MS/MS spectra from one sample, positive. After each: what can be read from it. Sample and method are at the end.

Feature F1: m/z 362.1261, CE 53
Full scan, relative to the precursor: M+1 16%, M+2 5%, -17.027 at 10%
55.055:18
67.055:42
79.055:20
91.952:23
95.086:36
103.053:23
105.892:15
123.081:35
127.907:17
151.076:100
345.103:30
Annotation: Tentative formulas, best first: C18H21ClN3O3+ (62% of fragment height). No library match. Eluted at 101 s.

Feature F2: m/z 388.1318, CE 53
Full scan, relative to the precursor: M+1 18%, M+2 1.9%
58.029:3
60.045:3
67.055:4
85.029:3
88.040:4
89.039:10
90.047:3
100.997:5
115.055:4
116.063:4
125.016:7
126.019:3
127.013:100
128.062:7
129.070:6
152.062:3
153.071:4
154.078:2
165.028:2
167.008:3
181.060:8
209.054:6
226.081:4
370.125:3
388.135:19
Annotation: No confident formula. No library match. Eluted at 107 s.

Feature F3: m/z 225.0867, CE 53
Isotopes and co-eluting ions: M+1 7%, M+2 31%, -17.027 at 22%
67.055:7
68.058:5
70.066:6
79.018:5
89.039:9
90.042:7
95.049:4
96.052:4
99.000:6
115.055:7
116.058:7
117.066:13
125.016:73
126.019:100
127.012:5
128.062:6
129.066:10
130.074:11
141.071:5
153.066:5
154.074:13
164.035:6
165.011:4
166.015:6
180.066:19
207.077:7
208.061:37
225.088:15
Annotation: The ion is C12H15ClNO+. The selected precursor is its M+1 isotope peak. Eluted at 100 s.

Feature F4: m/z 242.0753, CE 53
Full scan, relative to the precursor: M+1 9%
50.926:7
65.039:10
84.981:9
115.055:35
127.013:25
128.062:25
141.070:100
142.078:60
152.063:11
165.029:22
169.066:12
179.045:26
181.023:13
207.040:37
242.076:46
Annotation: [M+H]+ of C12H14ClNO2; best candidate, uncertain: Hydroxynorketamine, NC1(c2ccccc2Cl)CCCC(O)C1=O. The selected precursor is its M+2 isotope peak. Eluted at 103 s.

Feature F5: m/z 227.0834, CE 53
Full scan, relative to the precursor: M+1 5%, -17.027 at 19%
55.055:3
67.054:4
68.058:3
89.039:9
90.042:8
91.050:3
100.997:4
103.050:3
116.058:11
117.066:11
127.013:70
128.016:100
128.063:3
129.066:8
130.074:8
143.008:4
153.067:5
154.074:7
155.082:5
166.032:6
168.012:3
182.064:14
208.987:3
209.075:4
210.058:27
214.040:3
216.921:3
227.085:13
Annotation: Reads as iron adduct ion (FeC9H19N2O+). A better scan would help confirm this. Eluted at 104 s.

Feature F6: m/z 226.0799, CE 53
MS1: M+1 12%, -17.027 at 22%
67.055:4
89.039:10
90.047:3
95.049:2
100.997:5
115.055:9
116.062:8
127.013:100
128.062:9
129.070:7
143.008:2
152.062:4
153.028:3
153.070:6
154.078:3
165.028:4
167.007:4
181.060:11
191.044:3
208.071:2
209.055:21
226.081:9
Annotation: The ion is C12H15ClNO+. The selected precursor is its M+2 isotope peak. Eluted at 107 s.

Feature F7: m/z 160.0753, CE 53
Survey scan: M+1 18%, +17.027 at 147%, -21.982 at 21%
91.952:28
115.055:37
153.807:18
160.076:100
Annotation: The ion is C10H10NO+. May be an in-source fragment. Eluted at 100 s.

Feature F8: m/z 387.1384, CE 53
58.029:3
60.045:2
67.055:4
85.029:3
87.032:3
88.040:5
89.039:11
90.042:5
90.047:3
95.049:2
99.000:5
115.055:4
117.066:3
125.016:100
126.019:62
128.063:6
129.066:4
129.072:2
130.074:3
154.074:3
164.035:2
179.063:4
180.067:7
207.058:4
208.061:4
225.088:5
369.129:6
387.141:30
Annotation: No confident formula. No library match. Eluted at 107 s.

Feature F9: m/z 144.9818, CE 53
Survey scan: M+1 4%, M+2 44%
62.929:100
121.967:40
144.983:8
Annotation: Reads as inorganic or metal-containing ion. Eluted at 98 s.

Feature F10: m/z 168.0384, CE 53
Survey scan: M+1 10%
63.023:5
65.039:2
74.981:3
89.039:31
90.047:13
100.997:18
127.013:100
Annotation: The ion is C9H9ClN+. The selected precursor is its M+2 isotope peak. Eluted at 107 s.

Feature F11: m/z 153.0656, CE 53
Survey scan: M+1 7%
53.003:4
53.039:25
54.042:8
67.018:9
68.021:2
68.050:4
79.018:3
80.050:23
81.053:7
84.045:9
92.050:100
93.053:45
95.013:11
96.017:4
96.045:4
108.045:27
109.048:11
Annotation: [M+H]+ of C7H8N2O2, probably N1-Methyl-4-pyridone-3-carboxamide, Cn1ccc(=O)c(C(N)=O)c1. Class: Pyridines and derivatives. Eluted at 106 s.
Chance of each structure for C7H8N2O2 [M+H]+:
  N1-Methyl-4-pyridone-3-carboxamide, Cn1ccc(=O)c(C(N)=O)c1: 0.89
  N1-Methyl-2-pyridone-5-carboxamide, Cn1cc(C(N)=O)ccc1=O: 0.03
  something else: 0.08
Peaks:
  m/z 53.039 C4H5+
  m/z 67.018 C4H3O+
  m/z 80.050 C5H6N+
  m/z 84.045 C4H6NO+
  m/z 92.050 C6H6N+
  m/z 95.013 C5H3O2+
  m/z 108.045 C6H6NO+

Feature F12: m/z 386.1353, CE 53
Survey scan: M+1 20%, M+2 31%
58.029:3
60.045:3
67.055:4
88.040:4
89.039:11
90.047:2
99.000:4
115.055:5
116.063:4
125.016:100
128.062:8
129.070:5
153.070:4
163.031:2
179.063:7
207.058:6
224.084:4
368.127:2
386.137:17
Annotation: Tentative formulas, best first: C17H25NO7P+ (100% of fragment height); C18H25ClNO6+ (100% of fragment height). If right, neutral C17H24NO7P, [M+H]+. If C17H25NO7P+: fragment formulas: 153.070 C12H9+, 129.070 C10H9+, 115.055 C9H7+, 89.039 C7H5+, 88.040 C3H6NO2+, 67.055 C5H7+. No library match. Eluted at 104 s.

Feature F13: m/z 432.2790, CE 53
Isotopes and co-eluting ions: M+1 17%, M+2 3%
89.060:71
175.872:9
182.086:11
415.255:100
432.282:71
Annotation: [M+NH4]+ of C18H38O10, probably Nonaethylene glycol, OCCOCCOCCOCCOCCOCCOCCOCCOCCO. A better scan would help confirm this. Eluted at 104 s.
Chance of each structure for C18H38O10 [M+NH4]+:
  Nonaethylene glycol, OCCOCCOCCOCCOCCOCCOCCOCCOCCO: 0.73
  something else: 0.27
Peaks:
  m/z 89.060 C4H9O2+ from *CCOCCO
  m/z 415.255 C18H39O10+
  m/z 432.282 C18H42NO10+ (precursor)

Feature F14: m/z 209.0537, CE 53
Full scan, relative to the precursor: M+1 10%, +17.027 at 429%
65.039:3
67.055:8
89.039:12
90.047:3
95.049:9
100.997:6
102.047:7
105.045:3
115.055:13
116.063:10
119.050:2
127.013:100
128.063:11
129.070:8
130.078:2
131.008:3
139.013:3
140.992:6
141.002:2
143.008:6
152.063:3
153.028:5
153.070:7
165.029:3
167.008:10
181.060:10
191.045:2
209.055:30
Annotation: The ion is C12H12ClO+. The selected precursor is its M+2 isotope peak. Eluted at 103 s.

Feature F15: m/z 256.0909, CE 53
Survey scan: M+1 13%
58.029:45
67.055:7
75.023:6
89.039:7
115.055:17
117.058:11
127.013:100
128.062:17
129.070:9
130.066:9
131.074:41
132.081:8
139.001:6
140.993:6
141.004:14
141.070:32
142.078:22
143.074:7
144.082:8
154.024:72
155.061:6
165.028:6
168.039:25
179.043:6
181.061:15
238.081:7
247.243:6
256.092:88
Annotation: Ion formula probably C13H17ClNO2+. The selected precursor is its M+2 isotope peak. Eluted at 101 s.

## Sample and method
Organism or sample type: Rattus norvegicus
Acquired on: Thermo Q Exactive Orbitrap
Preparation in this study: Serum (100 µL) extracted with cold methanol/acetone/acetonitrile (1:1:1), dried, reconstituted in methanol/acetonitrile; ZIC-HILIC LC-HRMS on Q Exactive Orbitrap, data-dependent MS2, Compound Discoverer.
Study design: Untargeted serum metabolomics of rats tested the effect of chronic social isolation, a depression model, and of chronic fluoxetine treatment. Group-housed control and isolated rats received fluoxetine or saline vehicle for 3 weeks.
Material: serum
Treatment: fluoxetine
Time: 3 weeks treatment
Health: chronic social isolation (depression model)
Dose: 15 mg/kg/day
Project: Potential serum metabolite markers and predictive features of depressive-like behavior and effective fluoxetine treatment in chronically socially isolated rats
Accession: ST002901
